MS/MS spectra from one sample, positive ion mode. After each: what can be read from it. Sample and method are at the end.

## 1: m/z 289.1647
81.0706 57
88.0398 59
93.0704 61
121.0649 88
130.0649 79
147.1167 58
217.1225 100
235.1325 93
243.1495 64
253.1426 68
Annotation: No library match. Candidate ion formulas, none certain: C15H21N4O2+, score 0.13. Fragments with one fitting formula: 130.0649 C9H8N+, 93.0704 C7H9+, 88.0398 C3H6NO2+, 81.0706 C6H9+. Commonly read as 130.0649 (indole methylene), though other structures fit. Retention time: 195 s. CE 40.

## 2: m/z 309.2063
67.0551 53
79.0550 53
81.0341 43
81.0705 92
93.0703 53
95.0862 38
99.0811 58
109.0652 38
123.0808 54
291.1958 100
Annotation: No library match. Formula: undetermined. Neutral losses: H2O to 291.1958. Fragments with one fitting formula: 123.0808 C8H11O+, 109.0652 C7H9O+, 99.0811 C6H11O+, 95.0862 C7H11+, 93.0703 C7H9+, 81.0705 C6H9+, 81.0341 C5H5O+, 79.0550 C6H7+, 67.0551 C5H7+. Retention time: 182 s. CE 40.

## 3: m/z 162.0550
73.0291 33 = C3H5O2+ (C6H3N lost)
116.0499 9 = C8H6N+ (CH2O2 lost)
116.0711 13
120.0447 9 = C7H6NO+ (C2H2O lost)
120.0810 20
133.0288 5 = C8H5O2+ (CH3N lost)
134.0601 7 = C8H8NO+ (CO lost)
135.0442 6 = C8H7O2+ (HCN lost)
144.0449 9 = C9H6NO+ (H2O lost)
162.0552 100 = C9H8NO2+ (precursor)
Annotation: Ion formula probably C9H8NO2+. Retention time: 191 s. CE 40.

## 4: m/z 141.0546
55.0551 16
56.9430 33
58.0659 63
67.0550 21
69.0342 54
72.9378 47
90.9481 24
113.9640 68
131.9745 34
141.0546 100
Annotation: Ion formula probably C7H9O3+. Much of the strong signal is not assigned to this ion. Retention time: 184 s. CE 40.

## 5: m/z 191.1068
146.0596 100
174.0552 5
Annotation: Ion formula C12H15O2+; adduct and structure open. Possibly formed in the source. Much of the strong signal is not assigned to this ion. Retention time: 177 s. CE 40.

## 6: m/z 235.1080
107.0859 7 = C8H11+ (C4H4N2O3 lost)
119.0858 7 = C9H11+ (C3H4N2O3 lost)
145.0760 9 = C9H9N2+ (C3H6O3 lost)
147.0918 31 = C9H11N2+ (C3H4O3 lost)
161.1076 11 = C10H13N2+ (C2H2O3 lost)
173.0710 15 = C10H9N2O+ (C2H6O2 lost)
189.1027 15 = C11H13N2O+ (CH2O2 lost)
191.0815 67 = C10H11N2O2+ (C2H4O lost)
217.0971 58 = C12H13N2O2+ (H2O lost)
235.1081 100 = C12H15N2O3+ (precursor)
Annotation: Tentatively 4-(2-hydroxyethyl)-6,7-dimethyl-1H-quinoxaline-2,3-dione, Cc1cc2[nH]c(=O)c(=O)n(CCO)c2cc1C (C12H14N2O3, [M+H]+). Retention time: 183 s. CE 40.
Chance of each structure for C12H14N2O3 [M+H]+: 4-(2-hydroxyethyl)-6,7-dimethyl-1H-quinoxaline-2,3-dione, Cc1cc2[nH]c(=O)c(=O)n(CCO)c2cc1C, p=0.56; something else, p=0.44

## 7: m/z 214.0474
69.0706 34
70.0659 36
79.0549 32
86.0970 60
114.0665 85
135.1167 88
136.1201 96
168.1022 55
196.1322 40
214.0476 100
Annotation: Ion formula C10H9NNaO3+; adduct and structure open. This ion alone may not settle the call. Much of the strong signal is not assigned to this ion. Retention time: 174 s. CE 40.

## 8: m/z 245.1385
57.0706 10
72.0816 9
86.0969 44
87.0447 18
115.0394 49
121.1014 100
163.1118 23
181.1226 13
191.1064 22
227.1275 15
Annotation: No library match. Formula: undetermined. Neutral losses: 3 H2O to 191.1064, CH2O2 + H2O to 181.1226. Fragments with one fitting formula: 121.1014 C9H13+, 115.0394 C5H7O3+, 87.0447 C4H7O2+, 86.0969 C5H12N+, 72.0816 C4H10N+, 57.0706 C4H9+. Commonly read as 86.0969 (leucine or isoleucine immonium), though other structures fit. Retention time: 172 s. CE 40.

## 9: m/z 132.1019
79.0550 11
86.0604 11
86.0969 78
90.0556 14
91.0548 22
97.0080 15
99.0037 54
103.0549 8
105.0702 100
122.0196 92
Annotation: Likely formula C6H13NO2 ([M+H]+, ion C6H14NO2+). Much of the strong signal is not assigned to this ion. Retention time: 198 s. CE 40.

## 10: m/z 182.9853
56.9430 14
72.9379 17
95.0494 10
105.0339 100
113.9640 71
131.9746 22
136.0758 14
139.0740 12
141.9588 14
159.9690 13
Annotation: Reads as inorganic or metal-containing ion. The spectrum may be mixed. Retention time: 179 s. CE 40.

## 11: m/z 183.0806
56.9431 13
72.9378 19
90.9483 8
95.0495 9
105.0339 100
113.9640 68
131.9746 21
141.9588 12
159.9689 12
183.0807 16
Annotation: C13H10O, seen as [M+H]+; assigned to Benzophenone, O=C(c1ccccc1)c1ccccc1. Much of the strong signal is not assigned to this ion. The spectrum may be mixed. Retention time: 186 s. CE 40.

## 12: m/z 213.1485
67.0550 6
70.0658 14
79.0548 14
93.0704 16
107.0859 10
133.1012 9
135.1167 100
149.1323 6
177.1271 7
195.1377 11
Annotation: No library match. Formula: undetermined. Neutral losses: H2O to 195.1377. Fragments with one fitting formula: 135.1167 C10H15+, 107.0859 C8H11+, 93.0704 C7H9+, 79.0548 C6H7+, 67.0550 C5H7+. Retention time: 172 s. CE 40.

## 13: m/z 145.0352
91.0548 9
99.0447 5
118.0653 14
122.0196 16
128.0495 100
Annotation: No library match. Formula: undetermined. The spectrum may be mixed. Retention time: 181 s. CE 40.

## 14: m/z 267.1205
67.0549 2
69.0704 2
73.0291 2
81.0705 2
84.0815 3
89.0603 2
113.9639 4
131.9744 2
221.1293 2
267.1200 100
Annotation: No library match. Formula: undetermined. Fragments with one fitting formula: 89.0603 C4H9O2+, 84.0815 C5H10N+, 81.0705 C6H9+, 73.0291 C3H5O2+, 69.0704 C5H9+, 67.0549 C5H7+. Commonly read as 89.0603 (polyethylene glycol unit), 84.0815 (lysine or pipecolate immonium), though other structures fit. Retention time: 172 s. CE 40.

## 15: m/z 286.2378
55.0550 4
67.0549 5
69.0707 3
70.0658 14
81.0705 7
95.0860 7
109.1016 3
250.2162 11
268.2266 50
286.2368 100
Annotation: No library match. Formula: undetermined. Fragments with one fitting formula: 109.1016 C8H13+, 95.0860 C7H11+, 81.0705 C6H9+, 70.0658 C4H8N+, 69.0707 C5H9+, 67.0549 C5H7+, 55.0550 C4H7+. Commonly read as 70.0658 (proline immonium), though other structures fit. Retention time: 197 s. CE 40.

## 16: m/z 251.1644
81.0706 41 = C6H9+ (C9H14O3 lost)
93.0704 35 = C7H9+ (C8H14O3 lost)
95.0860 41 = C7H11+ (C8H12O3 lost)
105.0703 30 = C8H9+ (C7H14O3 lost)
107.0859 33 = C8H11+ (C7H12O3 lost)
109.0650 20 = C7H9O+ (C8H14O2 lost)
133.1013 28 = C10H13+ (C5H10O3 lost)
137.1073 53
205.1714 100
233.1533 34
Annotation: Ion formula probably C15H23O3+. The spectrum may be mixed. Retention time: 176 s. CE 40.

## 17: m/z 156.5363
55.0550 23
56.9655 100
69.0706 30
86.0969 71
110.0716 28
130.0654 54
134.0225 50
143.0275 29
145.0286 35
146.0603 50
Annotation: Reads as multiply charged ion. This ion alone may not settle the call. Retention time: 173 s. CE 40.

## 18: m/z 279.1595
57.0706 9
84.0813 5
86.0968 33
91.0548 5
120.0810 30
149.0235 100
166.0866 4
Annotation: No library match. Formula: undetermined. Fragments with one fitting formula: 120.0810 C8H10N+, 86.0968 C5H12N+, 84.0813 C5H10N+, 57.0706 C4H9+. Commonly read as 120.0810 (phenylalanine immonium), 86.0968 (leucine or isoleucine immonium), though other structures fit. Retention time: 192 s. CE 40.

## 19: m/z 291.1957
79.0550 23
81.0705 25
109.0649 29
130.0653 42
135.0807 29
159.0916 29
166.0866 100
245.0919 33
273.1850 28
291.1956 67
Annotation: Ion formula C18H27O3+; adduct and structure open. This scan alone may not settle the call. Retention time: 189 s. CE 40.

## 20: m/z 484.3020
67.0551 6 = C5H7+
70.0658 6 = C4H8N+
83.0611 12 = C4H7N2+
93.0452 6 = C5H5N2+
95.0609 12 = C5H7N2+
110.0718 90 = C5H8N3+
156.0769 25 = C6H10N3O2+
420.2852 6
438.2964 13 = C23H40N3O5+ (CH2O2 lost)
484.3020 100 = C24H42N3O7+ (precursor)
Annotation: Ion formula probably C24H42N3O7+. This spectrum alone may not be enough to confirm it. Retention time: 195 s. CE 40.

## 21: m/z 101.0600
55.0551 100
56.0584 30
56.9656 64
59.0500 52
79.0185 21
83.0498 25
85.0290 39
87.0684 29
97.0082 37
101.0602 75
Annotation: Ion formula probably C5H9O2+. This scan alone may not settle the call. Retention time: 185 s. CE 40.

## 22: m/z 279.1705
57.0708 6 = C4H9+
86.0971 46 = C5H12N+ (C10H11NO3 lost)
103.0549 5 = C8H7+ (C7H16N2O3 lost)
120.0810 100 = C8H10N+ (C7H13NO3 lost)
149.0234 60 = C8H5O3+ (C7H18N2 lost)
279.1698 11 = C15H23N2O3+ (precursor)
Annotation: Tentatively H-Ile-Phe, CCC(C)C(N)C(=O)NC(Cc1ccccc1)C(=O)O or a related isomer (C15H22N2O3, [M+H]+). Retention time: 170 s. CE 40.
Chance of each structure for C15H22N2O3 [M+H]+: H-Leu-Phe-OH, CC(C)CC(N)C(=O)NC(Cc1ccccc1)C(=O)O, p=0.12; H-Phe-Leu-OH, CC(C)CC(NC(=O)C(N)Cc1ccccc1)C(=O)O, p=0.06; H-Ile-Phe, CCC(C)C(N)C(=O)NC(Cc1ccccc1)C(=O)O, p=0.05; Phenylalanylisoleucine, CCC(C)C(NC(=O)C(N)Cc1ccccc1)C(=O)O, p=0.03; something else, p=0.74

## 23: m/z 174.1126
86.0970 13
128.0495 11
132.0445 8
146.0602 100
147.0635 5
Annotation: Likely formula C8H15NO3 ([M+H]+, ion C8H16NO3+). Much of the strong signal is not assigned to this ion. The spectrum may be mixed. Retention time: 179 s. CE 40.

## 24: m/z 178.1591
91.0548 17 = C7H7+ (C5H13N lost)
93.0578 8 = C6H7N+•
105.0702 4 = C8H9+ (C4H11N lost)
119.0858 42 = C9H11+ (C3H9N lost)
133.1012 11 = C10H13+ (C2H7N lost)
137.0965 5
150.1277 17 = C10H16N+ (C2H4 lost)
160.0396 8
160.0760 7
178.1589 100 = C12H20N+ (precursor)
Annotation: Likely formula C12H19N ([M+H]+, ion C12H20N+). Retention time: 181 s. CE 40.

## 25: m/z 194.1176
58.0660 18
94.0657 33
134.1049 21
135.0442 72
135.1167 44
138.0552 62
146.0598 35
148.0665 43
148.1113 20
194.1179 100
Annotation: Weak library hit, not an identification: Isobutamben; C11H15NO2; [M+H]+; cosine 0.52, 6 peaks. Formula: undetermined. Neutral losses: C4H8 to 138.0552, C3H9N to 135.0442. Fragments with one fitting formula: 138.0552 C7H8NO2+, 135.1167 C10H15+, 94.0657 C6H8N+, 58.0660 C3H8N+. Retention time: 178 s. CE 40.

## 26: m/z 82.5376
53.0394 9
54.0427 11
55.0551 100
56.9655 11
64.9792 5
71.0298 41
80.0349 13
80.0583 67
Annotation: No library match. Formula: undetermined. Retention time: 185 s. CE 40.

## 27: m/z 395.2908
67.0550 21 = C5H7+
70.0659 18 = C4H8N+
72.0814 67 = C4H10N+
79.0549 23 = C6H7+
81.0706 20 = C6H9+
93.0703 26 = C7H9+
342.2421 16
359.2697 46 = C22H35N2O2+ (2 H2O lost)
377.2794 100
395.2928 62 = C22H39N2O4+ (precursor)
Annotation: Ion formula probably C22H39N2O4+. This ion alone may not settle the call. Retention time: 199 s. CE 40.

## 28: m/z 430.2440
81.0705 26 = C6H9+
84.0813 21 = C5H10N+ tetrahydropyridinium (piperidine type)
87.0447 8 = C4H7O2+
99.0444 36 = C5H7O2+
102.0916 19 = C5H12NO+
115.0394 31 = C5H7O3+
123.1172 29 = C9H15+
159.0650 43 = C7H11O4+
216.1233 100 = C10H18NO4+
430.2445 54 = C21H36NO8+ (precursor)
Annotation: Likely COC(=O)CCC(=O)OCCN1C(C)(C)CC(OC(=O)CCC(=O)OC)CC1(C)C (C21H35NO8, [M+H]+). Likely class: Carboxylic acids and derivatives. Retention time: 188 s. CE 40.
Chance of each structure for C21H35NO8 [M+H]+: COC(=O)CCC(=O)OCCN1C(C)(C)CC(OC(=O)CCC(=O)OC)CC1(C)C, p=0.76; something else, p=0.24

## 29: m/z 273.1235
81.0705 5 = C6H9+ (C9H8N2O3 lost)
84.0813 100 = C5H10N+ (C10H7NO3 lost)
86.0969 6 = C5H12N+ (C10H5NO3 lost)
162.0552 56 = C9H8NO2+ (C6H9NO lost)
256.1331 6
273.1234 92 = C15H17N2O3+ (precursor)
Annotation: Ion formula probably C15H17N2O3+. Retention time: 194 s. CE 40.
Chance of each structure for C15H16N2O3 [M+H]+: N-(2-oxochromen-6-yl)piperidine-2-carboxamide, O=C(Nc1ccc2oc(=O)ccc2c1)C1CCCCN1, p=0.07; 1-oxo-2-[(3S)-2-oxoazepan-3-yl]-3H-isoindole-4-carbaldehyde, O=Cc1cccc2c1CN(C1CCCCNC1=O)C2=O, p=0.04; 4-methyl-2-[(3S)-2-oxoazepan-3-yl]isoindole-1,3-dione, Cc1cccc2c1C(=O)N(C1CCCCNC1=O)C2=O, p=0.03; something else, p=0.86

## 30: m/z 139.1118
55.0551 10 = C4H7+ (C5H8O lost)
69.0341 70 = C4H5O+ (C5H10 lost)
69.0454 12
69.0706 11 = C5H9+ (C4H6O lost)
83.0499 17 = C5H7O+ (C4H8 lost)
93.0704 16 = C7H9+ (C2H6O lost)
94.0656 100
97.0654 17 = C6H9O+ (C3H6 lost)
121.1015 10 = C9H13+ (H2O lost)
139.1115 48 = C9H15O+ (precursor)
Annotation: Ion formula C9H15O+; adduct and structure open. This scan alone may not settle the call. The spectrum may be mixed. Retention time: 185 s. CE 40.
Chance of each structure for C9H14O [M+H]+: Isophorone, CC1=CC(=O)CC(C)(C)C1, p=0.30; 3,5-dimethylcyclohept-2-en-1-one, CC1=CC(=O)CCC(C)C1, p=0.06; something else, p=0.64

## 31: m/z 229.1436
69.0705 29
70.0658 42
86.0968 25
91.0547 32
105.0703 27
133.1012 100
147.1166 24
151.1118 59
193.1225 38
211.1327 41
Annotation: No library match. Formula: undetermined. Neutral losses: H2O to 211.1327, 2 H2O to 193.1225. Fragments with one fitting formula: 86.0968 C5H12N+, 70.0658 C4H8N+, 69.0705 C5H9+. Commonly read as 86.0968 (leucine or isoleucine immonium), 70.0658 (proline immonium), though other structures fit. Retention time: 181 s. CE 40.

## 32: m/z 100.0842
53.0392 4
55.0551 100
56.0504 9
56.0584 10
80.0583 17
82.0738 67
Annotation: Ion formula probably C6H11O+. What was isolated is the M+1 isotope of that ion. The spectrum may be mixed. Retention time: 185 s. CE 40.

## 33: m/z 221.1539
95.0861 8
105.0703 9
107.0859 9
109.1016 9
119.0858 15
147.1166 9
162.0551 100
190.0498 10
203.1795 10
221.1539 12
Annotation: Ion formula C14H21O2+; adduct and structure open. This scan alone may not settle the call. Much of the strong signal is not assigned to this ion. Retention time: 190 s. CE 40.

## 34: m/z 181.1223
79.0549 7 = C6H7+ (C5H10O2 lost)
81.0705 4 = C6H9+ (C5H8O2 lost)
93.0703 8 = C7H9+ (C4H8O2 lost)
119.0858 7 = C9H11+ (C2H6O2 lost)
121.1014 100 = C9H13+ (C2H4O2 lost)
122.1046 5
139.0739 6
163.1118 4 = C11H15O+ (H2O lost)
181.1221 5 = C11H17O2+ (precursor)
Annotation: Likely formula C11H16O2 ([M+H]+, ion C11H17O2+). Retention time: 172 s. CE 40.

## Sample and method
Organism: Mus musculus
Mass spectrometer: ABI Sciex 5600 TripleTOF
Treatment: ovariectomy plus saline injection
Material: Feces
Run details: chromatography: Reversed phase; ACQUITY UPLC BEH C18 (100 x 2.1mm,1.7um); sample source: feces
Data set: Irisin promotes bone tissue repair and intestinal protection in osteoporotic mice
